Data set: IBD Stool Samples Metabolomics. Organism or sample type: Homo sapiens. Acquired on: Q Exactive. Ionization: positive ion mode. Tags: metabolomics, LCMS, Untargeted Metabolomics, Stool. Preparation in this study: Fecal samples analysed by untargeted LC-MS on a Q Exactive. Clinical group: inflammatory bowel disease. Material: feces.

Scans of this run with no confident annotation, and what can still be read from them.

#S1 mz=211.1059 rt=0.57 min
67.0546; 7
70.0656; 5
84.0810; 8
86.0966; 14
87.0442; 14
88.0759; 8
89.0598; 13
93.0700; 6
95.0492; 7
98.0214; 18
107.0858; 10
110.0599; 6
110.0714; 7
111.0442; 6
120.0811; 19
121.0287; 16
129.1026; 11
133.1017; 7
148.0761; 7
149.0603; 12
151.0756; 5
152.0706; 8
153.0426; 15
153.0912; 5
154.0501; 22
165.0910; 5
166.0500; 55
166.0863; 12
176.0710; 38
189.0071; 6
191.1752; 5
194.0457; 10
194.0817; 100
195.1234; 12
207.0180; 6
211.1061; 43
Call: Ion formula C8H16N2NaO3+; adduct and structure open. This scan alone may not settle the call.

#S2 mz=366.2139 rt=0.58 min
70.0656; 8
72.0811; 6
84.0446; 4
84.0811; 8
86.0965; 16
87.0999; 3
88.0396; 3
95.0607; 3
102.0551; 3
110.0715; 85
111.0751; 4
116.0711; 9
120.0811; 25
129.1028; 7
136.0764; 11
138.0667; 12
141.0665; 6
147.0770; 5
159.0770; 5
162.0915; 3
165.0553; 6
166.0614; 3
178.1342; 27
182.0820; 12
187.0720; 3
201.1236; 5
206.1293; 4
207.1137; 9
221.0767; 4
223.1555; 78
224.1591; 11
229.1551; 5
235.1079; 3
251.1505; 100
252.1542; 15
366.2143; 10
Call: [M+H]+ of C17H27N5O4; a weak lead is CC(C)CC(NC(=O)C(N)Cc1cnc[nH]1)C(=O)N1CCCC1C(=O)O or something close to it. Class: Carboxylic acids and derivatives. Estimated probability 0.52.
Ranked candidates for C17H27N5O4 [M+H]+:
37% CC(C)CC(NC(=O)C(N)Cc1cnc[nH]1)C(=O)N1CCCC1C(=O)O
16% CCC(C)C(NC(=O)C(N)Cc1cnc[nH]1)C(=O)N1CCCC1C(=O)O
47% not listed
Annotated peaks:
366.2143 C17H28N5O4+ (precursor)
251.1505 C12H19N4O2+ (loss of C5H9NO2)
229.1551 C11H21N2O3+ (loss of C6H7N3O)
223.1555 C11H19N4O+ (loss of C6H9NO3)
207.1137 C11H15N2O2+ (loss of C6H13N3O2)
201.1236 C9H17N2O3+ (loss of C8H11N3O)
182.0820 C9H12NO3+ (loss of C8H16N4O)
178.1342 C10H16N3+ (loss of C7H12N2O4)
165.0553 C9H9O3+
159.0770 C6H11N2O3+
147.0770 C5H11N2O3+
141.0665 C6H9N2O2+
138.0667 C6H8N3O+
136.0764 C8H10NO+
129.1028 C6H13N2O+
120.0811 C8H10N+
116.0711 C5H10NO2+
110.0715 C5H8N3+
86.0965 C5H12N+
84.0811 C5H10N+
72.0811 C4H10N+
70.0656 C4H8N+

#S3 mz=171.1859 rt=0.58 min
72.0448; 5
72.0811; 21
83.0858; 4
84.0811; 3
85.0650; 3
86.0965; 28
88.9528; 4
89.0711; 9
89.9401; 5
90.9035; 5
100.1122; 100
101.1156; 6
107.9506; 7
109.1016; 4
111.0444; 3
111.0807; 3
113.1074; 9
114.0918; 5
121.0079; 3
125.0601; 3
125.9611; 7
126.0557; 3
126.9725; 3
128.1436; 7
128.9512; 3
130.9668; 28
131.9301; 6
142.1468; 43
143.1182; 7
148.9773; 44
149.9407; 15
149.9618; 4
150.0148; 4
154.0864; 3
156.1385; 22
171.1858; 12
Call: Ion C10H23N2+, likely [M+H]+ of C10H22N2; structure open. Estimated probability 0.85.
Ranked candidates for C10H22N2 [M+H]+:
17% N,N,N',N'-tetraethylethene-1,2-diamine, CCN(C=CN(CC)CC)CC
83% not listed
Annotated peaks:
171.1858 C10H23N2+ (precursor)
128.1436 C8H18N+ (loss of C2H5N)
113.1074 C6H13N2+ (loss of C4H10)
100.1122 C6H14N+ (loss of C4H9N)
86.0965 C5H12N+ (loss of C5H11N)
72.0811 C4H10N+ (loss of C6H13N)

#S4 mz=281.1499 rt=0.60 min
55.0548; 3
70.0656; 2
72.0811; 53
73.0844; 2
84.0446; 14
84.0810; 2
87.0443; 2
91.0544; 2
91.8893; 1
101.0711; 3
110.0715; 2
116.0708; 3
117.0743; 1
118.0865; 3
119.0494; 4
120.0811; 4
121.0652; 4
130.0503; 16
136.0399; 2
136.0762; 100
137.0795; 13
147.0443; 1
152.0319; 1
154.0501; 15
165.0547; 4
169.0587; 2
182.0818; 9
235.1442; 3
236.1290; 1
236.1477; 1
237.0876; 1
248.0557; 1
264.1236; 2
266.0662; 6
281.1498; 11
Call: [M+H]+ of C14H20N2O4; a weak lead is Val-Tyr, CC(C)C(N)C(=O)NC(Cc1ccc(O)cc1)C(=O)O or something close to it. Class: Carboxylic acids and derivatives. Estimated probability 0.67.
Ranked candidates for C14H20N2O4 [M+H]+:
22% Val-Tyr, CC(C)C(N)C(=O)NC(Cc1ccc(O)cc1)C(=O)O
5% Tyrosyl-Valine, CC(C)C(NC(=O)C(N)Cc1ccc(O)cc1)C(=O)O
73% not listed
Annotated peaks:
281.1498 C14H21N2O4+ (precursor)
182.0818 C9H12NO3+ (loss of C5H9NO)
165.0547 C9H9O3+ (loss of C5H12N2O)
154.0501 C7H8NO3+ (loss of C7H13NO)
136.0762 C8H10NO+ (loss of C6H11NO3)
130.0503 C5H8NO3+ (loss of C9H13NO)
120.0811 C8H10N+ (loss of C6H11NO4)
119.0494 C8H7O+ (loss of C6H14N2O3)
84.0446 C4H6NO+ (loss of C10H15NO3)
72.0811 C4H10N+

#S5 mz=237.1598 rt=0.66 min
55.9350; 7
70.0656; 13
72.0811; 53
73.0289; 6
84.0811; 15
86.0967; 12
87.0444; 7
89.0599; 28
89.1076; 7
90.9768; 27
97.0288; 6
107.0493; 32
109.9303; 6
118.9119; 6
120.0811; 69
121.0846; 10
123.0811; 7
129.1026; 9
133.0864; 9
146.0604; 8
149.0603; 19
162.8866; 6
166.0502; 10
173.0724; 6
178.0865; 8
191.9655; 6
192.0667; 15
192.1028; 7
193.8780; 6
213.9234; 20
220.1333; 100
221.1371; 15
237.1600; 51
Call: [M+H]+ of C13H20N2O2; best candidate, uncertain: N-(4-aminobutyl)-3-(4-hydroxyphenyl)propanimidic acid, NCCCCNC(=O)CCc1ccc(O)cc1. Estimated probability 0.60.
Ranked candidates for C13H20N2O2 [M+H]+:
60% N-(4-aminobutyl)-3-(4-hydroxyphenyl)propanimidic acid, NCCCCNC(=O)CCc1ccc(O)cc1
5% N-(4-aminobutyl)-3-(2-hydroxyphenyl)propanamide, NCCCCNC(=O)CCc1ccccc1O
35% not listed
Annotated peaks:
237.1600 C13H21N2O2+ (precursor)
220.1333 C13H18NO2+ (loss of NH3)
192.1028 C11H14NO2+ (loss of C2H7N)
178.0865 C10H12NO2+ (loss of C3H9N)
149.0603 C9H9O2+ (loss of C4H12N2)
129.1026 C6H13N2O+ (loss of C7H8O)
123.0811 C8H11O+ (loss of C5H10N2O)
120.0811 C8H10N+ (loss of C5H11NO2)
107.0493 C7H7O+ (loss of C6H14N2O)
97.0288 C5H5O2+ (loss of C8H16N2)
89.1076 C4H13N2+ (loss of C9H8O2)
87.0444 C4H7O2+ (loss of C9H14N2)
86.0967 C5H12N+ (loss of C8H9NO2)
84.0811 C5H10N+ (loss of C8H11NO2)
73.0289 C3H5O2+ (loss of C10H16N2)
72.0811 C4H10N+ (loss of C9H11NO2)
70.0656 C4H8N+ (loss of C9H13NO2)

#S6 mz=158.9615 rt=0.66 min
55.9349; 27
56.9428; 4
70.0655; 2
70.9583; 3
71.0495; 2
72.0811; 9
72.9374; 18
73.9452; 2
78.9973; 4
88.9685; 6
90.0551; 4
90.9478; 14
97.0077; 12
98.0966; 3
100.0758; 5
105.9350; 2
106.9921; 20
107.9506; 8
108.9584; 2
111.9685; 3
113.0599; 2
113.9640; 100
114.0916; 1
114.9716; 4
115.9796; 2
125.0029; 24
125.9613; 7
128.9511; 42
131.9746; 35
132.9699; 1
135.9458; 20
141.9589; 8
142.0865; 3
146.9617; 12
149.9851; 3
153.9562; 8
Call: Likely inorganic or metal-containing ion. Estimated probability 0.80.

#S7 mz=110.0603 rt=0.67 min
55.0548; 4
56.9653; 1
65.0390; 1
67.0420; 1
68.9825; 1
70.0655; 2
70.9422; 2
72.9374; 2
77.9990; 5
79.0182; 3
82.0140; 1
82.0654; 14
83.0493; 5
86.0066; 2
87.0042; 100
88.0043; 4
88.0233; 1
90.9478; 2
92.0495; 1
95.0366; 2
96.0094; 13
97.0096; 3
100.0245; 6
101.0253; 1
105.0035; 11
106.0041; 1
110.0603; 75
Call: Best ion formula, uncertain: C6H8NO+. This scan alone may not settle the call. Some main peaks are unassigned, so the spectrum may be mixed.

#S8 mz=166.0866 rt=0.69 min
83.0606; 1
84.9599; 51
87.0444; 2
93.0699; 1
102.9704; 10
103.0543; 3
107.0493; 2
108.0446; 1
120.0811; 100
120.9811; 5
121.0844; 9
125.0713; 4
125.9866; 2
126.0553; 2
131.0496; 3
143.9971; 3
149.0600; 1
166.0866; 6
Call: [M+H]+ of C9H11NO2, probably Phenylalanine, NC(Cc1ccccc1)C(=O)O. Estimated probability 0.83.
Ranked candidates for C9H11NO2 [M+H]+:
83% Phenylalanine, NC(Cc1ccccc1)C(=O)O
17% not listed
Annotated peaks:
166.0866 C9H12NO2+ (precursor)
120.0811 C8H10N+ phenylalanine immonium

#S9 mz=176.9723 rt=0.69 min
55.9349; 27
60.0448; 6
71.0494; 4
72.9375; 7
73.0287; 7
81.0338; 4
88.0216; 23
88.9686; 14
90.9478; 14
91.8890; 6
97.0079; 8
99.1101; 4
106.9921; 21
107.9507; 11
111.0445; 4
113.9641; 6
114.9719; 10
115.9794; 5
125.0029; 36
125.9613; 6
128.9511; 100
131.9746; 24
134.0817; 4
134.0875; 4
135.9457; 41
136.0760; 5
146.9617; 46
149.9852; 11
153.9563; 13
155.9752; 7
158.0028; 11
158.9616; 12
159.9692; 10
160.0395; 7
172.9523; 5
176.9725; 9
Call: Likely inorganic or metal-containing ion. Estimated probability 0.80.

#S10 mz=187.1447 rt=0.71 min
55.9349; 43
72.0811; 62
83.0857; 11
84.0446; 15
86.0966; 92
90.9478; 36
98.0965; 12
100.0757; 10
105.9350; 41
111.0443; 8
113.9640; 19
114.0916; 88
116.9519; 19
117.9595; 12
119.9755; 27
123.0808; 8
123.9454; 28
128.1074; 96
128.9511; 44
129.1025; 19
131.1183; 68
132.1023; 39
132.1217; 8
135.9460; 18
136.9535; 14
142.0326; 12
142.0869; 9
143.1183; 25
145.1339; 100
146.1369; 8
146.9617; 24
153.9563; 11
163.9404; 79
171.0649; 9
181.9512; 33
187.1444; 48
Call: Likely N-(5-acetamidopentyl)acetamide, CC(=O)NCCCCCNC(C)=O or a close isomer (C9H18N2O2, [M+H]+). Class: Carboxylic acids and derivatives. Estimated probability 0.89.
Ranked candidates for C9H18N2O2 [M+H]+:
45% N-(5-acetamidopentyl)acetamide, CC(=O)NCCCCCNC(C)=O
55% not listed
Annotated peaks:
187.1444 C9H19N2O2+ (precursor)
145.1339 C7H17N2O+ (loss of C2H2O)
143.1183 C7H15N2O+ (loss of C2H4O)
142.0869 C7H12NO2+ (loss of C2H7N)
132.1023 C6H14NO2+ (loss of C3H5N)
131.1183 C6H15N2O+ (loss of C3H4O)
129.1025 C6H13N2O+ (loss of C3H6O)
128.1074 C7H14NO+ (loss of C2H5NO)
123.0808 C8H11O+ (loss of CH8N2O)
114.0916 C6H12NO+ (loss of C3H7NO)
100.0757 C5H10NO+ (loss of C4H9NO)
98.0965 C6H12N+ (loss of C3H7NO2)
86.0966 C5H12N+ (loss of C4H7NO2)
84.0446 C4H6NO+ (loss of C5H13NO)
83.0857 C6H11+ (loss of C3H8N2O2)
72.0811 C4H10N+ (loss of C5H9NO2)

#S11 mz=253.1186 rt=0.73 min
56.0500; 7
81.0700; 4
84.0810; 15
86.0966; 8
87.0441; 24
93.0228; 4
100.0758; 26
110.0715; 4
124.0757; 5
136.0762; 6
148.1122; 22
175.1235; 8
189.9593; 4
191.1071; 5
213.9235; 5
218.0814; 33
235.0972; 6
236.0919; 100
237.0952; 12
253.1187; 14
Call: [M+H]+ of C12H16N2O4, probably 5-(5-aminopentanoylamino)-2-hydroxybenzoic acid, NCCCCC(=O)Nc1ccc(O)c(C(=O)O)c1. Class: Benzene and substituted derivatives. Estimated probability 0.73.
Ranked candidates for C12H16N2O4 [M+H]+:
73% 5-(5-aminopentanoylamino)-2-hydroxybenzoic acid, NCCCCC(=O)Nc1ccc(O)c(C(=O)O)c1
27% not listed
Annotated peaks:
253.1187 C12H17N2O4+ (precursor)
236.0919 C12H14NO4+ (loss of NH3)
218.0814 C12H12NO3+ (loss of H2O + NH3)
175.1235 C11H15N2+ (loss of CH2O4)
148.1122 C10H14N+ (loss of C2H3NO4)
136.0762 C8H10NO+ (loss of C4H7NO3)
124.0757 C7H10NO+ (loss of C5H7NO3)
100.0758 C5H10NO+ (*C(=O)CCCCN)
87.0441 C4H7O2+ (loss of C8H10N2O2)
86.0966 C5H12N+ (loss of C7H5NO4)
84.0810 C5H10N+ (loss of C7H7NO4)
81.0700 C6H9+ (loss of C6H8N2O4)
56.0500 C3H6N+ (loss of C9H11NO4)

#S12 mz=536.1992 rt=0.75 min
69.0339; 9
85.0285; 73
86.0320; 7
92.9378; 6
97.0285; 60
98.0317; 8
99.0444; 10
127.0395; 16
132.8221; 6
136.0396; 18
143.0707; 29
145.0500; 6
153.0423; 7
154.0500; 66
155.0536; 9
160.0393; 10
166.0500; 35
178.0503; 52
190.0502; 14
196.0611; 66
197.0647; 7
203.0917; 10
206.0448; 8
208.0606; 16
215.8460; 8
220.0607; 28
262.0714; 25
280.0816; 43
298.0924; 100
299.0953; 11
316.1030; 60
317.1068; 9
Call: Best ion formula, uncertain: C22H34NO14+. Estimated probability 0.65.
Annotated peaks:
316.1030 C13H18NO8+
298.0924 C13H16NO7+
280.0816 C13H14NO6+
262.0714 C13H12NO5+
220.0607 C11H10NO4+
208.0606 C10H10NO4+
206.0448 C10H8NO4+
203.0917 C9H15O5+
196.0611 C9H10NO4+
190.0502 C10H8NO3+
178.0503 C9H8NO3+
166.0500 C8H8NO3+
160.0393 C9H6NO2+
154.0500 C7H8NO3+
145.0500 C6H9O4+
143.0707 C7H11O3+
136.0396 C7H6NO2+
127.0395 C6H7O3+
99.0444 C5H7O2+
97.0285 C5H5O2+
85.0285 C4H5O2+
69.0339 C4H5O+

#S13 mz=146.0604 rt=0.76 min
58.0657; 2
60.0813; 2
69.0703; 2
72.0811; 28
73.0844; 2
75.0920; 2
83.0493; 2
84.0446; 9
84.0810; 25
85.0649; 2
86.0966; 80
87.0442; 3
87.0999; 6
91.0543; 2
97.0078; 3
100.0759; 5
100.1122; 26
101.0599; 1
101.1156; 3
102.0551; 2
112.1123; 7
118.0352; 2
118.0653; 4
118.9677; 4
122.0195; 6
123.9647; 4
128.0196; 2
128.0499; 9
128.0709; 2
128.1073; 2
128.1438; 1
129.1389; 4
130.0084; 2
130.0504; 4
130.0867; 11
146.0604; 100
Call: Ion formula C9H8NO+; adduct and structure open. Possibly formed in the source. Some main peaks are unassigned, so the spectrum may be mixed.

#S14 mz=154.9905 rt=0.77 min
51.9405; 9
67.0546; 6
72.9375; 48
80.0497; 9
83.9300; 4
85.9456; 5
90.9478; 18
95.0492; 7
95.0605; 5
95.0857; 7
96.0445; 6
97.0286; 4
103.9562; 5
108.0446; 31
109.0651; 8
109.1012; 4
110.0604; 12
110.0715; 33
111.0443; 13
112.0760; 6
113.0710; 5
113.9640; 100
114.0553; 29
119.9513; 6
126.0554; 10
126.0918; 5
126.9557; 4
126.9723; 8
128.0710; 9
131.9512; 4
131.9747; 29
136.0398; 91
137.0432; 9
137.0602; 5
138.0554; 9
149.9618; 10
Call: Likely iron adduct ion: FeC4H7N2O+. Estimated probability 0.97.

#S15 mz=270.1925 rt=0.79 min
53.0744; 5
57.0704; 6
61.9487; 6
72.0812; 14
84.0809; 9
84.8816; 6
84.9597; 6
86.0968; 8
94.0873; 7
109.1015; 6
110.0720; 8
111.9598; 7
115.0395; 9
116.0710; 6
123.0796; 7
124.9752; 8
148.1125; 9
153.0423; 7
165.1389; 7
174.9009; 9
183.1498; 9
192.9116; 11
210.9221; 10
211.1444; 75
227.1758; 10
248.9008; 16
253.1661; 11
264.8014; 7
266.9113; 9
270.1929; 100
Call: Ion C12H24N5O2+, likely [M+H]+ of C12H23N5O2; structure open. This scan alone may not settle the call. Estimated probability 0.70.
Ranked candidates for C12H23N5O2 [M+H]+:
21% cyclo(L-Leu-Arg), CC(C)CC1NC(=O)C(CCCNC(=N)N)NC1=O
3% CCC(C)C1NC(=O)C(CCCNC(=N)N)NC1=O (in silico)
76% not listed
Annotated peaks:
270.1929 C12H24N5O2+ (precursor)
253.1661 C12H21N4O2+ (loss of NH3)
211.1444 C11H19N2O2+ (loss of CH5N3)
183.1498 C10H19N2O+ (loss of C2H5N3O)
165.1389 C10H17N2+ (loss of C2H7N3O2)
148.1125 C10H14N+ (loss of C2H10N4O2)
116.0710 C5H10NO2+ (loss of C7H14N4)
110.0720 C5H8N3+ (loss of C7H16N2O2)
109.1015 C8H13+ (loss of C4H11N5O2)
86.0968 C5H12N+ (loss of C7H12N4O2)
84.0809 C5H10N+ (loss of C7H14N4O2)
72.0812 C4H10N+ (loss of C8H14N4O2)
57.0704 C4H9+
